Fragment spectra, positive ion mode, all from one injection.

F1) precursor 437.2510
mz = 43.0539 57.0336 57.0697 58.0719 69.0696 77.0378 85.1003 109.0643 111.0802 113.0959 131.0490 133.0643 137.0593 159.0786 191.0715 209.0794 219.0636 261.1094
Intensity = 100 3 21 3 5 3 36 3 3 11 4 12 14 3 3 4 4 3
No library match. Formula candidates: C22H38NaO7+ (85% of fragment height). Small ions: 113.0959 C7H13O+, 85.1003 C6H13+, 57.0697 C4H9+, 43.0539 C3H7+. It comes off at 244 s.

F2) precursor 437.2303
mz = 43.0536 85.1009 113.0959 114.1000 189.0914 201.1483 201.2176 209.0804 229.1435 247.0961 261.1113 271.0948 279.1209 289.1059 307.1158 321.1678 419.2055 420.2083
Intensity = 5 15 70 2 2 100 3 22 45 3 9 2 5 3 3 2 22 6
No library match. Formula candidates: C25H34NaO5+ (77% of fragment height). Top candidate: [M+Na]+ of C25H34O5. Under C25H34NaO5+: fragment formulas: 279.1209 C15H19O5+, 261.1113 C15H17O4+, 229.1435 C12H21O4+, 209.0804 C11H13O4+, 201.1483 C11H21O3+, 113.0959 C7H13O+, 85.1009 C6H13+, 43.0536 C3H7+. It comes off at 245 s.

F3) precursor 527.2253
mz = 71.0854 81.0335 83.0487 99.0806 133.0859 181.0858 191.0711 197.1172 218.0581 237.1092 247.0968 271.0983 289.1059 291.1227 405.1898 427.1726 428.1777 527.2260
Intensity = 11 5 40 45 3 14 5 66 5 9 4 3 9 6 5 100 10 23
Tentative composition C27H36NaO9+. Estimated probability 0.70. It comes off at 280 s.
Peaks:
  527.2260 C27H36NaO9+ precursor
  405.1898 C22H29O7+ (loss of C5H7NaO2)
  291.1227 C16H19O5+
  289.1059 C16H17O5+
  247.0968 C14H15O4+
  237.1092 C11H18NaO4+
  197.1172 C11H17O3+
  181.0858 C10H13O3+
  99.0806 C6H11O+
  83.0487 C5H7O+
  81.0335 C5H5O+
  71.0854 C5H11+
Possible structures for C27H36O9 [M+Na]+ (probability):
  14% CC=C(C)C(=O)OC1OC2CC3C(C)(CCC4CCOC4=O)C(C)C(=O)C(OC(C)=O)C13C1(CO1)C2
  86% other

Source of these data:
Organism or sample type: Thapsia garganica
Preparation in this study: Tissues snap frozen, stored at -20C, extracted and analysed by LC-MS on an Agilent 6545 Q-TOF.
Title: Thapsia Chemical Defense
Tags: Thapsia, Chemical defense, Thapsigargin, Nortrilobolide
